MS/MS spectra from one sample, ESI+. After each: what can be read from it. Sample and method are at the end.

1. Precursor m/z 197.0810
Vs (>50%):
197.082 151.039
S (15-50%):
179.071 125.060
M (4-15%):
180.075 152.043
Tentatively beta-Hydroxypropiovanillone, COc1cc(C(=O)CCO)ccc1O (C10H12O4, [M+H]+). Confidence 0.57. Retention 93 s.
Assigned peaks: 197.082 C10H13O4+ precursor; 179.071 C10H11O3+; 151.039 C8H7O3+; 125.060 C7H9O2+
Possible structures for C10H12O4 [M+H]+ (probability): beta-Hydroxypropiovanillone, COc1cc(C(=O)CCO)ccc1O: 0.57; 3-hydroxy-1-(3-hydroxy-4-methoxyphenyl)propan-1-one, COc1ccc(C(=O)CCO)cc1O: 0.03; something else: 0.40

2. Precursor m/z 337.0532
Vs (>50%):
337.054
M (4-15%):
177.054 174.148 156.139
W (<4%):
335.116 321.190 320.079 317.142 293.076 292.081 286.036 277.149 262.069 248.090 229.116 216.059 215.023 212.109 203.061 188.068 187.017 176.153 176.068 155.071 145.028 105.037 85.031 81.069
Tentative composition C13H14NaO9+. This ion alone may not settle the call. Retention 93 s.

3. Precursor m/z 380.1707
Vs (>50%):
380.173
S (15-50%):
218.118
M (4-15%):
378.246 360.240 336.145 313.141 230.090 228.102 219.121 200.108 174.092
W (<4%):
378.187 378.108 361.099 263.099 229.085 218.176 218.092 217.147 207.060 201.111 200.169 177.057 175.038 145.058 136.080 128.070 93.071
Tentative composition C19H26NO7+. Confidence 0.84. Retention 97 s.
Assigned peaks: 380.173 C19H26NO7+ precursor; 336.145 C17H22NO6+; 229.085 C14H13O3+; 228.102 C14H14NO2+; 218.118 C13H16NO2+; 200.108 C13H14NO+; 175.038 C10H7O3+; 174.092 C11H12NO+; 128.070 C6H10NO2+

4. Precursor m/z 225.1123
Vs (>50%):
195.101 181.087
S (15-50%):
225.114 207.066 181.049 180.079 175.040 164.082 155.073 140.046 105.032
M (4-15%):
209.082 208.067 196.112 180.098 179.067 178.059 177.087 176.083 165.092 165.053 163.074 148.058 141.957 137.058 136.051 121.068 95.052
Tentative composition C12H17O4+. Retention 97 s.

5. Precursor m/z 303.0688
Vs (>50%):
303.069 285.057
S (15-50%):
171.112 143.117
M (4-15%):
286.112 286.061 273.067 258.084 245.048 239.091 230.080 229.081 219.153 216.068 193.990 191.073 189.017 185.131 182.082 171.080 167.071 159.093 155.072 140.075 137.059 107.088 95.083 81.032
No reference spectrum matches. Formula: undetermined. Retention 98 s.

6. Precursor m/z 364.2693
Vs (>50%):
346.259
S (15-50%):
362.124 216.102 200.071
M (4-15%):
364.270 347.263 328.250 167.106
Likely formula C18H37NO6 ([M+H]+, ion C18H38NO6+). This scan alone may not settle the call. Confidence 0.72. Retention 99 s.
Assigned peaks: 364.270 C18H38NO6+ precursor; 346.259 C18H36NO5+; 167.106 C10H15O2+

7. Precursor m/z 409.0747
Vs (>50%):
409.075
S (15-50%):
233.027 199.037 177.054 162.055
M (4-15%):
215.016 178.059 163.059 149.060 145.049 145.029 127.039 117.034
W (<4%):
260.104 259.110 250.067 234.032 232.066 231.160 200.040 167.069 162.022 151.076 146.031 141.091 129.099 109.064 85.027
Composition C16H18NaO11+; not identified further. Confidence 0.98. Retention 100 s.
Assigned peaks: 409.075 C16H18NaO11+ precursor; 233.027 C6H10NaO8+; 215.016 C6H8NaO7+; 199.037 C10H8NaO3+; 177.054 C10H9O3+; 151.076 C9H11O2+; 149.060 C9H9O2+; 145.049 C6H9O4+; 145.029 C9H5O2+; 141.091 C8H13O2+; 127.039 C6H7O3+; 117.034 C8H5O+; 109.064 C7H9O+

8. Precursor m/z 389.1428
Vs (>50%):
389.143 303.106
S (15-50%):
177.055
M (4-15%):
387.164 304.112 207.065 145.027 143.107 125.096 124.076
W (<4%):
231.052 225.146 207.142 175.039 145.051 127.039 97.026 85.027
Likely formula C15H26O10 ([M+Na]+, ion C15H26NaO10+). Confidence 0.76. Retention 102 s.
Assigned peaks: 389.143 C15H26NaO10+ precursor; 303.106 C11H20NaO8+; 225.146 C11H22NaO3+; 207.065 C11H11O4+; 177.055 C10H9O3+; 175.039 C10H7O3+; 143.107 C8H15O2+; 127.039 C6H7O3+; 125.096 C8H13O+; 97.026 C3H6NaO2+

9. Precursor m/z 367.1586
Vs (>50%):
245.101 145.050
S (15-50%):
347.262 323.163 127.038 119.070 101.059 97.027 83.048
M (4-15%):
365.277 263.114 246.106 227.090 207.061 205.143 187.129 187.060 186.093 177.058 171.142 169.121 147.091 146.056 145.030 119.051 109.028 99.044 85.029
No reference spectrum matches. Formula: undetermined. Low-mass fragments fit 147.091 C9H11N2+, 119.070 C5H11O3+, 85.029 C4H5O2+. Retention 102 s.

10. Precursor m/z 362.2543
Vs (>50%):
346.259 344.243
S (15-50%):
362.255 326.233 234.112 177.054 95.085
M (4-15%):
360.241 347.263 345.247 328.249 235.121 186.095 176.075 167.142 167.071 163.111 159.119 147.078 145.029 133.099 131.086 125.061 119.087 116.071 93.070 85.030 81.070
Tentative composition C18H36NO6+. Confidence 0.81. Retention 102 s.
Assigned peaks: 362.255 C18H36NO6+ precursor; 344.243 C18H34NO5+; 326.233 C18H32NO4+; 177.054 C10H9O3+; 167.142 C11H19O+; 163.111 C11H15O+; 145.029 C9H5O2+; 131.086 C10H11+; 116.071 C5H10NO2+; 95.085 C7H11+; 93.070 C7H9+; 81.070 C6H9+
Possible structures for C18H35NO6 [M+H]+ (probability): Broussonetine E, O=C(CCCO)CCCCCCCCC(O)C1NC(CO)C(O)C1O: 0.10; Broussonetine F, O=C(CCCCO)CCCCCCCC(O)C1NC(CO)C(O)C1O: 0.09; something else: 0.81

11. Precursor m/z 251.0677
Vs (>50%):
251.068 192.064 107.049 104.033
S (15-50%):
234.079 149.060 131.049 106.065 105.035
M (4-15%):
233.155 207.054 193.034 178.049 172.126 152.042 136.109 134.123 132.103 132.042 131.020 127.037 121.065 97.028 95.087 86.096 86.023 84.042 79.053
Tentative composition C14H12NaO3+. This scan alone may not settle the call. Retention 104 s.

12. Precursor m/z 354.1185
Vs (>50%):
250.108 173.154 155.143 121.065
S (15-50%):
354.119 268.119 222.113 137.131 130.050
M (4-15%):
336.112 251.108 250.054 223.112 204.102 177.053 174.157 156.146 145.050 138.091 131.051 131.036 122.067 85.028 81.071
Tentative composition C16H20NO8+. This ion alone may not settle the call. Confidence 0.62. Retention 104 s.
Assigned peaks: 354.119 C16H20NO8+ precursor; 268.119 C13H18NO5+; 250.108 C13H16NO4+; 222.113 C12H16NO3+; 204.102 C12H14NO2+; 145.050 C6H9O4+; 138.091 C8H12NO+; 130.050 C5H8NO3+; 121.065 C8H9O+; 85.028 C4H5O2+; 81.071 C6H9+

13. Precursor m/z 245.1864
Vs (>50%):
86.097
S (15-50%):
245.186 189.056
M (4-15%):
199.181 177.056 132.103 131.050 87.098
Likely formula C12H24N2O3 ([M+H]+, ion C12H25N2O3+). This scan alone may not settle the call. Confidence 0.84. Retention 105 s.
Assigned peaks: 245.186 C12H25N2O3+ precursor; 199.181 C11H23N2O+; 132.103 C6H14NO2+; 131.050 C9H7O+; 86.097 C5H12N+
Possible structures for C12H24N2O3 [M+H]+ (probability): Leucylleucine, CC(C)CC(N)C(=O)NC(CC(C)C)C(=O)O: 0.23; H-Leu-Ile-OH, CCC(C)C(NC(=O)C(N)CC(C)C)C(=O)O: 0.10; H-Ile-Leu-OH, CCC(C)C(N)C(=O)NC(CC(C)C)C(=O)O: 0.05; Isoleucylisoleucine, CCC(C)C(N)C(=O)NC(C(=O)O)C(C)CC: 0.03; something else: 0.59

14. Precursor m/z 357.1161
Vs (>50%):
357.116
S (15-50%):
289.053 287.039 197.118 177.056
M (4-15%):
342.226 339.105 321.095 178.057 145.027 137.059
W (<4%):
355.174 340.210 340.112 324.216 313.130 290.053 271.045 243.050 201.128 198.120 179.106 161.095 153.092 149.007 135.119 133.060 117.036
Tentative composition C14H22NaO9+. Confidence 0.58. Retention 107 s.
Assigned peaks: 357.116 C14H22NaO9+ precursor; 339.105 C14H20NaO8+; 289.053 C9H14NaO9+; 287.039 C9H12NaO9+; 243.050 C10H11O7+; 197.118 C11H17O3+; 179.106 C11H15O2+; 177.056 C10H9O3+; 161.095 C9H14NaO+; 153.092 C9H13O2+; 145.027 C7H6NaO2+

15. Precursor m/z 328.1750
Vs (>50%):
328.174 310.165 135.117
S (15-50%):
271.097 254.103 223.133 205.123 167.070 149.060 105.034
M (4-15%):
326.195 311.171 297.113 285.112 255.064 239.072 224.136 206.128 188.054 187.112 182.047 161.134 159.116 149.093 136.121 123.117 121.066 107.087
Likely formula C16H25NO6 ([M+H]+, ion C16H26NO6+). This scan alone may not settle the call. Confidence 0.78. Retention 107 s.
Assigned peaks: 328.174 C16H26NO6+ precursor; 310.165 C16H24NO5+; 254.103 C12H16NO5+; 223.133 C13H19O3+; 205.123 C13H17O2+; 187.112 C13H15O+; 167.070 C9H11O3+; 159.116 C12H15+; 149.060 C9H9O2+; 135.117 C10H15+; 123.117 C9H15+; 107.087 C8H11+; 105.034 C7H5O+

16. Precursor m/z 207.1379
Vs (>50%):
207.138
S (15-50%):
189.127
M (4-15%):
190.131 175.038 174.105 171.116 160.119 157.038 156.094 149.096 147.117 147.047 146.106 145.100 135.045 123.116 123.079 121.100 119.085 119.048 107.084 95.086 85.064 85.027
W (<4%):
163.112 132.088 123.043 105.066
Composition C13H19O2+; not identified further. This scan alone may not settle the call. Confidence 0.97. Retention 108 s.
Assigned peaks: 207.138 C13H19O2+ precursor; 189.127 C13H17O+; 174.105 C12H14O+•; 171.116 C13H15+; 163.112 C11H15O+; 156.094 C12H12+•; 149.096 C10H13O+; 147.117 C11H15+; 123.116 C9H15+; 123.043 C7H7O2+; 119.085 C9H11+; 119.048 C8H7O+; 95.086 C7H11+; 85.064 C5H9O+; 85.027 C4H5O2+

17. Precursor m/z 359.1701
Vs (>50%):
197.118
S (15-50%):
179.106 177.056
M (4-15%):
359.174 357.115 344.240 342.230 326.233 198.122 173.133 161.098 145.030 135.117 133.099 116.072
Likely formula C17H26O8 ([M+H]+, ion C17H27O8+). Confidence 0.84. Retention 109 s.
Assigned peaks: 359.174 C17H27O8+ precursor; 197.118 C11H17O3+; 179.106 C11H15O2+; 173.133 C13H17+; 135.117 C10H15+

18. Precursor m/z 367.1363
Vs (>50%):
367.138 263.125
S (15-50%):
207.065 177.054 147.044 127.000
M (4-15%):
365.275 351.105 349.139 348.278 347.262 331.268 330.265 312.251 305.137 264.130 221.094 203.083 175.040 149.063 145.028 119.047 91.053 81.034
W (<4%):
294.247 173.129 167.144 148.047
Likely formula C16H24O8 ([M+Na]+, ion C16H24NaO8+). Confidence 0.78. Retention 110 s.
Assigned peaks: 367.138 C16H24NaO8+ precursor; 351.105 C15H20NaO8+; 305.137 C15H22NaO5+; 263.125 C13H20NaO4+; 207.065 C11H11O4+; 177.054 C10H9O3+; 175.040 C10H7O3+; 147.044 C9H7O2+; 145.028 C9H5O2+; 127.000 C3H4NaO4+; 119.047 C6H8NaO+; 91.053 C7H7+; 81.034 C5H5O+

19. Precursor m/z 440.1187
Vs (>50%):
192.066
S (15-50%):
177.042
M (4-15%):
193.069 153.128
Likely formula C19H21NO11 ([M+H]+, ion C19H22NO11+). Likely class: Organooxygen compounds. Confidence 0.84. Retention 111 s.
Assigned peaks: 192.066 C10H10NO3+; 177.042 C9H7NO3+•; 153.128 C10H17O+

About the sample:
Species: Citrus sinensis
Acquired on: maXis 4G
Preparation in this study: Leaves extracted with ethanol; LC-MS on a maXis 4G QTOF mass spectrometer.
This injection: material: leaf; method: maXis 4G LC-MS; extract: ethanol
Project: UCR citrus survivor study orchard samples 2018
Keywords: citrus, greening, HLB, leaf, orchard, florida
